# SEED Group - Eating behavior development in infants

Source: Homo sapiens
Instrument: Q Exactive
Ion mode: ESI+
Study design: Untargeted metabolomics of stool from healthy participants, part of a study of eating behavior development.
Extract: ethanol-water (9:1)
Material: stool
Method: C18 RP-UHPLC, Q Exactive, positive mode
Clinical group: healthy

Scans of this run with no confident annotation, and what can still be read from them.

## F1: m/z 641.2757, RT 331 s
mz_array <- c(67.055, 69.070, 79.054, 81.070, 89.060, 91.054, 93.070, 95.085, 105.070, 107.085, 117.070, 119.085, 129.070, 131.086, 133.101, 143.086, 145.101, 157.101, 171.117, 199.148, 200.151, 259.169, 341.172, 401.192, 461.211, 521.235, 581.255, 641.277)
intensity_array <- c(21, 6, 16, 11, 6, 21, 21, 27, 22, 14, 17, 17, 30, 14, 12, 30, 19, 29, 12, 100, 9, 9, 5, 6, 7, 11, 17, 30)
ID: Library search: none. Formula candidates: C26H45N2O16+ (100% of fragment height); C38H41O9+ (100% of fragment height). Under C26H45N2O16+: fragments: 581.255 C24H41N2O14+, 521.235 C22H37N2O12+, 461.211 C20H33N2O10+, 401.192 C18H29N2O8+, 259.169 C17H23O2+, 199.148 C15H19+, 171.117 C13H15+, 157.101 C12H13+, 145.101 C11H13+, 143.086 C11H11+, 131.086 C10H11+, 129.070 C10H9+, 119.085 C9H11+, 117.070 C9H9+, 107.085 C8H11+, 105.070 C8H9+, 95.085 C7H11+, 93.070 C7H9+, 91.054 C7H7+, 89.060 C4H9O2+, 81.070 C6H9+, 79.054 C6H7+, 69.070 C5H9+, 67.055 C5H7+. Mass differences fit C2H4O2 to 581.255.

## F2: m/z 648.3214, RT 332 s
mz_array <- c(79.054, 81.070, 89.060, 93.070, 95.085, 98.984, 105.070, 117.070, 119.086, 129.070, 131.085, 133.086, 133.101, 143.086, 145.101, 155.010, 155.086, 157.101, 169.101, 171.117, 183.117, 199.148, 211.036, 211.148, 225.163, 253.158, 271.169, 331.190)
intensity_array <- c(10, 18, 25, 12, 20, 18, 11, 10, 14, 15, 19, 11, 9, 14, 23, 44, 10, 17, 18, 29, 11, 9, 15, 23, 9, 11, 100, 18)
ann <- c("C6H7+", "C6H9+", "C4H9O2+", "C7H9+", "C7H11+", NA, "C8H9+", "C9H9+", "C9H11+", "C10H9+", "C10H11+", NA, NA, "C11H11+", "C11H13+", NA, "C12H11+", "C12H13+", "C13H13+", "C13H15+", "C14H15+", "C15H19+", NA, "C16H19+", "C17H21+", "C18H21O+", "C18H23O2+", "C20H27O4+")
ID: Ion formula probably C30H50NO14+.

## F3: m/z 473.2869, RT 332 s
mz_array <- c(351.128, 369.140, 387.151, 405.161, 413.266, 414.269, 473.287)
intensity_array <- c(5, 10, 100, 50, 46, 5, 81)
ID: Ion formula C26H42NaO6+; adduct and structure open. This ion alone may not settle the call. Much of the strong signal is not assigned to this ion.

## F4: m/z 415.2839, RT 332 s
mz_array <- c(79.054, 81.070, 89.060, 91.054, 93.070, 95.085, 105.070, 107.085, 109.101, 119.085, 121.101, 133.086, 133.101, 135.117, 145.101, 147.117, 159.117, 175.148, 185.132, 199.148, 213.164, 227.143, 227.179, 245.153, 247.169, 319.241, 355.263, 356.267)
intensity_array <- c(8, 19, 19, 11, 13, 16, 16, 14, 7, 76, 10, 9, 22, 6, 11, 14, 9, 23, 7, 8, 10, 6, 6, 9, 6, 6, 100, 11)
ann <- c("C6H7+", "C6H9+", NA, "C7H7+", "C7H9+", "C7H11+", "C8H9+", "C8H11+", "C8H13+", "C9H11+", "C9H13+", NA, NA, "C10H15+", "C11H13+", "C11H15+", "C12H15+", "C13H19+", "C14H17+", "C15H19+", "C16H21+", "C16H19O+", "C17H23+", "C16H21O2+", "C16H23O2+", "C24H31+ loss of C2H8O4", "C24H35O2+ loss of C2H4O2", NA)
ID: Ion formula probably C26H39O4+.

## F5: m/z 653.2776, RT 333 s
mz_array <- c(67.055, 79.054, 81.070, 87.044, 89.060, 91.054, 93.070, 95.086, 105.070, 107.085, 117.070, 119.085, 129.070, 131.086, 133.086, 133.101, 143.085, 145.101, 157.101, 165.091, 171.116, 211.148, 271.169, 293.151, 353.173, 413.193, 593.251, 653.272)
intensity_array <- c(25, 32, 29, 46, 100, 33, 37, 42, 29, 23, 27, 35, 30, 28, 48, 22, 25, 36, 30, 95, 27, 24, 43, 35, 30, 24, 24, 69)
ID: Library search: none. Formula candidates: C32H45O14+ (95% of fragment height); C25H50O17P+ (100% of fragment height); C27H45N2O16+ (100% of fragment height). Fragments with one fitting formula: 171.116 C13H15+, 157.101 C12H13+, 145.101 C11H13+, 143.085 C11H11+, 131.086 C10H11+, 129.070 C10H9+, 119.085 C9H11+, 117.070 C9H9+, 107.085 C8H11+, 105.070 C8H9+, 95.086 C7H11+, 93.070 C7H9+, 91.054 C7H7+, 89.060 C4H9O2+, 87.044 C4H7O2+, 81.070 C6H9+, 79.054 C6H7+, 67.055 C5H7+. Commonly read as 91.054 (benzyl or tropylium), 89.060 (polyethylene glycol unit), though other structures fit.

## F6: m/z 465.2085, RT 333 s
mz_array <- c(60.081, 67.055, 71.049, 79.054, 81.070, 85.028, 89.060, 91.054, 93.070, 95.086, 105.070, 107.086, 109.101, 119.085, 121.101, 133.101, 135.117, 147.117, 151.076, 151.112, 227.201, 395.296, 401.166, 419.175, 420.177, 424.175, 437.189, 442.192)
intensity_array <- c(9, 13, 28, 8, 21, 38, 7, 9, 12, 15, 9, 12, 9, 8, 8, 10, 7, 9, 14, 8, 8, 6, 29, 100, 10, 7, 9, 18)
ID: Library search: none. No confident formula. Fragments with one fitting formula: 151.112 C10H15O+, 147.117 C11H15+, 135.117 C10H15+, 121.101 C9H13+, 119.085 C9H11+, 109.101 C8H13+, 107.086 C8H11+, 105.070 C8H9+, 95.086 C7H11+, 93.070 C7H9+, 91.054 C7H7+, 89.060 C4H9O2+, 85.028 C4H5O2+, 81.070 C6H9+, 79.054 C6H7+, 71.049 C4H7O+, 67.055 C5H7+, 60.081 C3H10N+. Commonly read as 85.028 (the acylcarnitine marker), though other structures fit.

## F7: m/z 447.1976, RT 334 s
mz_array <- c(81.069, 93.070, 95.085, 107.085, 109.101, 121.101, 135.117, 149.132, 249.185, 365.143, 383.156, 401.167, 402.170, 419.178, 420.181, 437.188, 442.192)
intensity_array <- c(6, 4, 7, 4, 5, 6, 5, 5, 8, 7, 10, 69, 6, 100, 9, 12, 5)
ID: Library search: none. Formula candidates: C19H31N2O10+ (79% of fragment height). Fragments with one fitting formula: 121.101 C9H13+, 95.085 C7H11+, 81.069 C6H9+.

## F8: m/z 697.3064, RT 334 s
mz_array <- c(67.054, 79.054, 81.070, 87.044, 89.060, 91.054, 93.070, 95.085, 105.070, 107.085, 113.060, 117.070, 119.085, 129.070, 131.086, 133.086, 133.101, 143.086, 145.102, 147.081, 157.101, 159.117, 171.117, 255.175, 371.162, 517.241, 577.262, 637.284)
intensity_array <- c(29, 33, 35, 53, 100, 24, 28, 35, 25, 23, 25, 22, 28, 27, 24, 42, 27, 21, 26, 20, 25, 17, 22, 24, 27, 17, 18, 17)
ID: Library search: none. Formula candidates: C34H49O15+ (95% of fragment height). The first would be C34H48O15 as [M+H]+. Under C34H49O15+: fragment formulas: 637.284 C32H45O13+, 577.262 C30H41O11+, 517.241 C28H37O9+, 255.175 C18H23O+, 171.117 C13H15+, 159.117 C12H15+, 157.101 C12H13+, 147.081 C10H11O+, 145.102 C11H13+, 143.086 C11H11+, 131.086 C10H11+, 129.070 C10H9+, 119.085 C9H11+, 117.070 C9H9+, 113.060 C6H9O2+, 107.085 C8H11+, 105.070 C8H9+, 95.085 C7H11+, 93.070 C7H9+, 91.054 C7H7+, 89.060 C4H9O2+, 87.044 C4H7O2+, 81.070 C6H9+, 79.054 C6H7+, 67.054 C5H7+. Mass differences fit C2H4O2 to 637.284, C6H12O6 to 517.241.

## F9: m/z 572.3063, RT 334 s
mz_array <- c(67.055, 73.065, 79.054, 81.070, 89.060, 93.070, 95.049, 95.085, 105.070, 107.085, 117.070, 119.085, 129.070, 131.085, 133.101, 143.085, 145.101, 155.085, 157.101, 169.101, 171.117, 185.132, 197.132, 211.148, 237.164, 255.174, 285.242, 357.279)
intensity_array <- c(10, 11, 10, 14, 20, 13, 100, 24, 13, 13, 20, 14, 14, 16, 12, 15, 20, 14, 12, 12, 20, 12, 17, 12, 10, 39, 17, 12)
ann <- c("C5H7+", "C4H9O+", "C6H7+", "C6H9+", "C4H9O2+", "C7H9+", "C6H7O+", "C7H11+", "C8H9+", "C8H11+", "C9H9+", "C9H11+", "C10H9+", "C10H11+", NA, "C11H11+", "C11H13+", "C12H11+", "C12H13+", "C13H13+", "C13H15+", "C14H17+", "C15H17+", "C16H19+", "C18H21+", "C18H23O+", "C17H33O3+", "C24H37O2+")
ID: Likely formula C28H42O11 ([M+NH4]+, ion C28H46NO11+). This ion alone may not settle the call.

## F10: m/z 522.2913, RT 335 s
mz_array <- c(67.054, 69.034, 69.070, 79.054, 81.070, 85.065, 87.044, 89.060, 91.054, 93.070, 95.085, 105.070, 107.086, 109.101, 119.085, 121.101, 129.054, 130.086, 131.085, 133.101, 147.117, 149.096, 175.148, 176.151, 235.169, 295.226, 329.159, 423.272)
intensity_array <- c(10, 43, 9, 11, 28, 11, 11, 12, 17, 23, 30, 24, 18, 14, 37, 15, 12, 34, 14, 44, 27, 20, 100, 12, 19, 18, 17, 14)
ann <- c("C5H7+", "C4H5O+", "C5H9+", "C6H7+", "C6H9+", "C5H9O+", "C4H7O2+", "C4H9O2+", "C7H7+", "C7H9+", "C7H11+", "C8H9+", "C8H11+", "C8H13+", "C9H11+", "C9H13+", "C6H9O3+", NA, "C10H11+", NA, "C11H15+", "C10H13O+", "C13H19+", NA, "C15H23O2+", "C18H31O3+", "C16H25O7+", NA)
ID: Ion formula probably C24H44NO11+.

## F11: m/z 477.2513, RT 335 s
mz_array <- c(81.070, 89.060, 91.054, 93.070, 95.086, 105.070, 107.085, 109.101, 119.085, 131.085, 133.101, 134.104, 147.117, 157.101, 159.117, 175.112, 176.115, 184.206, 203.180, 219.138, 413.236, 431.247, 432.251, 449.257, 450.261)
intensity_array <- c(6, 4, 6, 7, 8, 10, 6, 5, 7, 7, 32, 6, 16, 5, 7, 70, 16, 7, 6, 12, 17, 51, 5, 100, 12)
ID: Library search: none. Formula candidates: C26H38ClN2O4+ (96% of fragment height); C25H38N2O5P+ (96% of fragment height). Mass differences fit CO to 449.257, CH2O2 to 431.247, CH2O2 + H2O to 413.236. Fragments with one fitting formula: 159.117 C12H15+, 157.101 C12H13+, 147.117 C11H15+, 131.085 C10H11+, 119.085 C9H11+, 107.085 C8H11+, 105.070 C8H9+, 95.086 C7H11+, 93.070 C7H9+, 91.054 C7H7+, 81.070 C6H9+.

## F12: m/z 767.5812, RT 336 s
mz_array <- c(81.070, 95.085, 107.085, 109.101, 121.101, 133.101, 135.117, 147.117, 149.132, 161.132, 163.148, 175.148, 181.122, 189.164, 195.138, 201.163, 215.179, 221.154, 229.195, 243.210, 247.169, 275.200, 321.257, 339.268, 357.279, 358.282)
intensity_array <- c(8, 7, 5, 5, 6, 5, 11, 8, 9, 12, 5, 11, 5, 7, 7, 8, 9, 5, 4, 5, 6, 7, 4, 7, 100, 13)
ann <- c("C6H9+", "C7H11+", "C8H11+", "C8H13+", "C9H13+", NA, "C10H15+", "C11H15+", "C11H17+", "C12H17+", "C12H19+", "C13H19+", "C11H17O2+", "C14H21+", "C12H19O2+", "C15H21+", "C16H23+", "C14H21O2+", "C17H25+", "C18H27+", "C16H23O2+", "C18H27O2+", "C24H33+", "C24H35O+", "C24H37O2+", NA)
ID: [M+H]+ of C48H78O7; a weak lead is CC(CCC(=O)OC1CCC2(C)C(CCC3C2CC(O)C2(C)C(C(C)CCC(=O)O)CCC32)C1)C1CCC2C3CCC4CC(O)CCC4(C)C3CC(O)C12C or something close to it. Likely class: Steroids and steroid derivatives.

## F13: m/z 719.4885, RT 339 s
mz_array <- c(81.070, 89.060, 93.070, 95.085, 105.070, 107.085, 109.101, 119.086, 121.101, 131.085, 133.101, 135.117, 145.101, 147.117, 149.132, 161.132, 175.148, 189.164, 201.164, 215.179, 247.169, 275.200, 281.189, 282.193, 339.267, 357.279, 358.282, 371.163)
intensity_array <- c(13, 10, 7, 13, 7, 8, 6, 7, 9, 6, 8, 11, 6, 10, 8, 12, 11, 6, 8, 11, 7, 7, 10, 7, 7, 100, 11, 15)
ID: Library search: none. Formula candidates: C45H67O7+ (95% of fragment height). The first would be C45H66O7 as [M+H]+. Under C45H67O7+: peaks explained: 371.163 C25H23O3+, 357.279 C24H37O2+, 339.267 C24H35O+, 281.189 C20H25O+, 275.200 C18H27O2+, 247.169 C16H23O2+, 215.179 C16H23+, 201.164 C15H21+, 189.164 C14H21+, 175.148 C13H19+, 161.132 C12H17+, 149.132 C11H17+, 147.117 C11H15+, 145.101 C11H13+, 135.117 C10H15+, 131.085 C10H11+, 121.101 C9H13+, 119.086 C9H11+, 109.101 C8H13+, 107.085 C8H11+, 105.070 C8H9+, 95.085 C7H11+, 93.070 C7H9+, 81.070 C6H9+.

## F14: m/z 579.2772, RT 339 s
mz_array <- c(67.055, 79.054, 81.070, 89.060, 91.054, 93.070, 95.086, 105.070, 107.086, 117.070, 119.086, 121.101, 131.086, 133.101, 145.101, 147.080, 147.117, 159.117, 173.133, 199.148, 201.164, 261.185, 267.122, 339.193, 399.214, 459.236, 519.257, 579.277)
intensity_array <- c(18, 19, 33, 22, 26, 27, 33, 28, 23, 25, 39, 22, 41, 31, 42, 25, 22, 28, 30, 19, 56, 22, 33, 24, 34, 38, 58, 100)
ann <- c("C5H7+", "C6H7+", "C6H9+", "C4H9O2+", "C7H7+", "C7H9+", "C7H11+", "C8H9+", "C8H11+", "C9H9+", "C9H11+", "C9H13+", "C10H11+", NA, "C11H13+", "C10H11O+", "C11H15+", "C12H15+", "C13H17+", "C15H19+", "C15H21+", "C17H25O2+", "C14H19O5+", "C20H28NaO3+", "C22H32NaO5+", NA, "C26H40NaO9+ loss of C2H4O2", "precursor")
ID: Ion formula probably C28H44NaO11+.

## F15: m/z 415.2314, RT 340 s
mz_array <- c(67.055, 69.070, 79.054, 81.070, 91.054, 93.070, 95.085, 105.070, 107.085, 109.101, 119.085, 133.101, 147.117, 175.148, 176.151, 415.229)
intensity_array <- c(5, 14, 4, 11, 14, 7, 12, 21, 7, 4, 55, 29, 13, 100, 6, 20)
ann <- c("C5H7+", "C5H9+", "C6H7+", "C6H9+", "C7H7+", "C7H9+", "C7H11+", "C8H9+", "C8H11+", "C8H13+", "C9H11+", NA, "C11H15+", "C13H19+", NA, "precursor")
ID: Likely formula C21H34O8 ([M+H]+, ion C21H35O8+).
Chance of each structure for C21H34O8 [M+H]+: CC(=O)OC(C)C=CC1=C(C)CC(OC2OC(CO)C(O)C(O)C2O)CC1(C)C (in silico): 0.11; not listed: 0.89

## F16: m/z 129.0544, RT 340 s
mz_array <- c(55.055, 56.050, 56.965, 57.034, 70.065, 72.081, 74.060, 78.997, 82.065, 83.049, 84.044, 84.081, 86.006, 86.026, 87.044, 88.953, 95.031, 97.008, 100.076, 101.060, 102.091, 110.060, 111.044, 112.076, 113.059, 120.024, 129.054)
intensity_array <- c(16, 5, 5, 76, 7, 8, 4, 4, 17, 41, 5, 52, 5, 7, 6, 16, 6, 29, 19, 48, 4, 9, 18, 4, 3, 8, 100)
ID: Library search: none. No confident formula. Mass differences fit H2O to 111.044, CO to 101.060, CH2O2 to 83.049, C2H2O3 to 55.055. Fragments with one fitting formula: 111.044 C6H7O2+, 101.060 C5H9O2+, 87.044 C4H7O2+, 84.044 C4H6NO+, 83.049 C5H7O+, 57.034 C3H5O+, 56.050 C3H6N+, 55.055 C4H7+.

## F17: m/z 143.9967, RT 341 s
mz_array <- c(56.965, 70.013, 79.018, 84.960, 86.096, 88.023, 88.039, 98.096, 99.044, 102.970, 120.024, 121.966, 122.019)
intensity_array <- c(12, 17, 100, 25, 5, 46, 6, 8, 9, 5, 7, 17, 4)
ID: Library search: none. No confident formula. Fragments with one fitting formula: 79.018 C5H3O+.

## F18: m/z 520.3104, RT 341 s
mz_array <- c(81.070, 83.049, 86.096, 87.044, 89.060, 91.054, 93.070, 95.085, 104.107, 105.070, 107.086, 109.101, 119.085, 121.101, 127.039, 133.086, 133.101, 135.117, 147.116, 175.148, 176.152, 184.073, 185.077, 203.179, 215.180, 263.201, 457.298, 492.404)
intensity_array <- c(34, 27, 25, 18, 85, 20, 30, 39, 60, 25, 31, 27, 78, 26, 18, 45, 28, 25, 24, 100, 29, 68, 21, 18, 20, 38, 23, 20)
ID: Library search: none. Formula candidates: C25H46NO10+ (96% of fragment height). Under C25H46NO10+: peaks explained: 263.201 C17H27O2+, 215.180 C16H23+, 203.179 C15H23+, 175.148 C13H19+, 147.116 C11H15+, 135.117 C10H15+, 127.039 C6H7O3+, 121.101 C9H13+, 119.085 C9H11+, 109.101 C8H13+, 107.086 C8H11+, 105.070 C8H9+, 95.085 C7H11+, 93.070 C7H9+, 91.054 C7H7+, 89.060 C4H9O2+, 87.044 C4H7O2+, 83.049 C5H7O+, 81.070 C6H9+.

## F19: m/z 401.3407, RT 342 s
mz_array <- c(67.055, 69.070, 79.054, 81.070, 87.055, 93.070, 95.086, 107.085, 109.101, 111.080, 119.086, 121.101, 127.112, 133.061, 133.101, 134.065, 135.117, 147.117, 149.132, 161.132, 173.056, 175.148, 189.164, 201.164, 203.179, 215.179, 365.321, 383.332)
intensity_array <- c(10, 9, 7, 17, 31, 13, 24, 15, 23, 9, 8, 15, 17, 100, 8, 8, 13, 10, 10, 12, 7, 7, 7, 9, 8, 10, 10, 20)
ann <- c("C5H7+", "C5H9+", "C6H7+", "C6H9+", NA, "C7H9+", "C7H11+", "C8H11+", "C8H13+", "C7H11O+", "C9H11+", "C9H13+", "C8H15O+", NA, NA, NA, "C10H15+", "C11H15+", "C11H17+", "C12H17+", NA, "C13H19+", "C14H21+", "C15H21+", "C15H23+", "C16H23+", "C27H41+ loss of 2 H2O", "C27H43O+ loss of H2O")
ID: Ion formula C27H45O2+; adduct and structure open.
